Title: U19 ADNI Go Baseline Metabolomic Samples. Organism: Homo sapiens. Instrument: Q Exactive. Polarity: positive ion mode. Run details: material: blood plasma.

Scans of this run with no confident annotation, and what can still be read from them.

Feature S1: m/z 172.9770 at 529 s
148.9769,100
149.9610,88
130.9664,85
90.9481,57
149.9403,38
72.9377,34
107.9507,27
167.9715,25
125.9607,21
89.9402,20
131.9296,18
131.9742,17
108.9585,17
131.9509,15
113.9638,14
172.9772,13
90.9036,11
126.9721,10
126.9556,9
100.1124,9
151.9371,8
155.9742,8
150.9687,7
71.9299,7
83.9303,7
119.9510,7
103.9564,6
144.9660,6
Reads as inorganic or metal-containing ion. Estimated probability 0.80.

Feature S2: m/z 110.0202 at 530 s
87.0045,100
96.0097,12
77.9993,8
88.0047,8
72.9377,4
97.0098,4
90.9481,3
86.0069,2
Likely magnesium adduct ion: MgC2H4N3O+. Estimated probability 0.92.

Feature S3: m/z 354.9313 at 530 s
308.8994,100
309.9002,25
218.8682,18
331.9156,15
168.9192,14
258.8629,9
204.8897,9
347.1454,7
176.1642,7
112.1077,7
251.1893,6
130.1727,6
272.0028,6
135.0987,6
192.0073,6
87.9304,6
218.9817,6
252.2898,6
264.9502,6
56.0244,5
Reads as inorganic or metal-containing ion. Estimated probability 0.80.

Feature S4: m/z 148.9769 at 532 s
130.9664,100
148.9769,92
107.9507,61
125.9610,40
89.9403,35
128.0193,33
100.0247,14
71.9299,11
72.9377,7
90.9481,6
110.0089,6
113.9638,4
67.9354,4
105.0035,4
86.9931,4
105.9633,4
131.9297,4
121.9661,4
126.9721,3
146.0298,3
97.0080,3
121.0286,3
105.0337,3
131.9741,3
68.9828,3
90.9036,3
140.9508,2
Reads as inorganic or metal-containing ion. Estimated probability 0.80.

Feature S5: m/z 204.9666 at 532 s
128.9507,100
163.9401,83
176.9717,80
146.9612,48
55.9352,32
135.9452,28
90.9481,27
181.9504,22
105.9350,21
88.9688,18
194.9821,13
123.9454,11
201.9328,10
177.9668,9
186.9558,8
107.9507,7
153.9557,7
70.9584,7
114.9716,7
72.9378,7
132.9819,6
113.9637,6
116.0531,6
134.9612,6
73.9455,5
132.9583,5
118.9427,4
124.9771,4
Reads as inorganic or metal-containing ion. Estimated probability 0.80.

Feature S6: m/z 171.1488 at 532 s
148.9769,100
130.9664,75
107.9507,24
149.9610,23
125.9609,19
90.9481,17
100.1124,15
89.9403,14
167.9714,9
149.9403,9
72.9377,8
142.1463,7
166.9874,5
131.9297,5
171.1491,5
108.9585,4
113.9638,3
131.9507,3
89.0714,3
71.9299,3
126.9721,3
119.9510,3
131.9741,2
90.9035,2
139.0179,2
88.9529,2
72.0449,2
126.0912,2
Best ion formula, uncertain: C9H19N2O+. Some main peaks are unassigned, so the spectrum may be mixed.

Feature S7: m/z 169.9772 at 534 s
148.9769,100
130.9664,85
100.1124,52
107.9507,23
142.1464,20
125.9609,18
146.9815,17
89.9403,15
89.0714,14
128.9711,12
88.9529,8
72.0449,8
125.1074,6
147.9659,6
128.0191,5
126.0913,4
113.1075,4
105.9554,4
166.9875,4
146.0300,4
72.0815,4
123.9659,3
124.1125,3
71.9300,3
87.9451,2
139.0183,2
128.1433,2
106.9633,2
Reads as inorganic or metal-containing ion. Estimated probability 0.80.

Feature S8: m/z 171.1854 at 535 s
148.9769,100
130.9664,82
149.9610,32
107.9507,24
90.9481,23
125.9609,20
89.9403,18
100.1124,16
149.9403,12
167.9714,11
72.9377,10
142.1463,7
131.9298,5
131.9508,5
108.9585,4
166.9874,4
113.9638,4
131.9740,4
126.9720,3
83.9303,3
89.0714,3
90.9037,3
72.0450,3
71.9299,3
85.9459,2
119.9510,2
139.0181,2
Best ion formula, uncertain: C10H23N2+. This scan alone may not settle the call. Some main peaks are unassigned, so the spectrum may be mixed.

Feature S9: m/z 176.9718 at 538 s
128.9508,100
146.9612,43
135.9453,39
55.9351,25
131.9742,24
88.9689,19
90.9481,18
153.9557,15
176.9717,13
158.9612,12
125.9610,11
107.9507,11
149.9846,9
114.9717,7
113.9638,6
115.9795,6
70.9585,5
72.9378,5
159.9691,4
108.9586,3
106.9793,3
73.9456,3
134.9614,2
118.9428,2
Reads as inorganic or metal-containing ion. Estimated probability 0.80.

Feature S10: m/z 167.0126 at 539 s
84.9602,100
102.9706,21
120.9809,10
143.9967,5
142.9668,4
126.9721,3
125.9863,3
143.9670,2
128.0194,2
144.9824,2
Reads as inorganic or metal-containing ion. Estimated probability 0.80.

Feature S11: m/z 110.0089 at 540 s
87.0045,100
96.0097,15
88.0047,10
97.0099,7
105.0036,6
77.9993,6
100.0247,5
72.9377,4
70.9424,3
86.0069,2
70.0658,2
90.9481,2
Likely magnesium adduct ion: MgC3H4NO2+. Estimated probability 0.94.

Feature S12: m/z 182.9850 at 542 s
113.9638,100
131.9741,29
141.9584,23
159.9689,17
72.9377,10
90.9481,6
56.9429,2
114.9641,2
Reads as inorganic or metal-containing ion. Estimated probability 0.80.

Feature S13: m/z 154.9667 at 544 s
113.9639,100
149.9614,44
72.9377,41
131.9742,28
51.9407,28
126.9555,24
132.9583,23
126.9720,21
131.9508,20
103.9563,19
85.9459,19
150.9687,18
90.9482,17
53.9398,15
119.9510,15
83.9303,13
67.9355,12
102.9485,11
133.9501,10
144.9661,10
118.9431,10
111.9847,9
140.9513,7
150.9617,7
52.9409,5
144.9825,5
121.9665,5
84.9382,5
Reads as inorganic or metal-containing ion. Estimated probability 0.80.

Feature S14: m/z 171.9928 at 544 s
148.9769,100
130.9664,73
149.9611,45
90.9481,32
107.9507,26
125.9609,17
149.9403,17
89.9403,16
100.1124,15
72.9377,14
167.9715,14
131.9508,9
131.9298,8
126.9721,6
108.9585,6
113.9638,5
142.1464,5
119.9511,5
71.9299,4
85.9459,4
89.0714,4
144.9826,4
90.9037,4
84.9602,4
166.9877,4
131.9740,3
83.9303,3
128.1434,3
Reads as inorganic or metal-containing ion. Estimated probability 0.80.

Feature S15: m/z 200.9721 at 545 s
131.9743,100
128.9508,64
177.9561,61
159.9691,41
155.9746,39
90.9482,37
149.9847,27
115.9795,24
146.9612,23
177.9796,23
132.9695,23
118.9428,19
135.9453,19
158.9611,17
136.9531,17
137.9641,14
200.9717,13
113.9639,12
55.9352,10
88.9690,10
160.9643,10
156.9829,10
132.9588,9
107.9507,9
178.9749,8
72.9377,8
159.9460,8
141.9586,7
Likely iron adduct ion: FeC5H7NO4+. Estimated probability 0.97.

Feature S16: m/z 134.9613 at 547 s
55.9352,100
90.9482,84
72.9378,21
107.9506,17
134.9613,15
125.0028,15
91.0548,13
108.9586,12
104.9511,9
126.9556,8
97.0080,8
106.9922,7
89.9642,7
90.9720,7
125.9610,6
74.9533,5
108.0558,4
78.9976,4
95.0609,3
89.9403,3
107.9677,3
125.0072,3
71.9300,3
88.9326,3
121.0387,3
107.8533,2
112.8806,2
Likely iron adduct ion: FeCH5NO3+. Estimated probability 0.97.

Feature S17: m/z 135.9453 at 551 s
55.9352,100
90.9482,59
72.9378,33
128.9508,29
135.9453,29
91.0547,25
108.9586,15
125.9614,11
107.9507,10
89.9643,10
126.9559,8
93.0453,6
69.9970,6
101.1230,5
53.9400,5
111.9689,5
Reads as inorganic or metal-containing ion. Estimated probability 0.80.

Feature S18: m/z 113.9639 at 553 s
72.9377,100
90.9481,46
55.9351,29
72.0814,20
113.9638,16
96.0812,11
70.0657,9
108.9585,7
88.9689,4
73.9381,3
Likely iron adduct ion: FeC2H4NO+. Estimated probability 0.97.

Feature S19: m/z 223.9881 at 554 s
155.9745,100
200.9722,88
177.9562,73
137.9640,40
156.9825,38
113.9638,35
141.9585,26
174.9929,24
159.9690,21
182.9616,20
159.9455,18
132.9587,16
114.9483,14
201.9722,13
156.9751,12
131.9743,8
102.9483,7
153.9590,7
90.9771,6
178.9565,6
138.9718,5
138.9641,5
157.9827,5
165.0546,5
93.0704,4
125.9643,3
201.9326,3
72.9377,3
Reads as inorganic or metal-containing ion. Estimated probability 0.80.
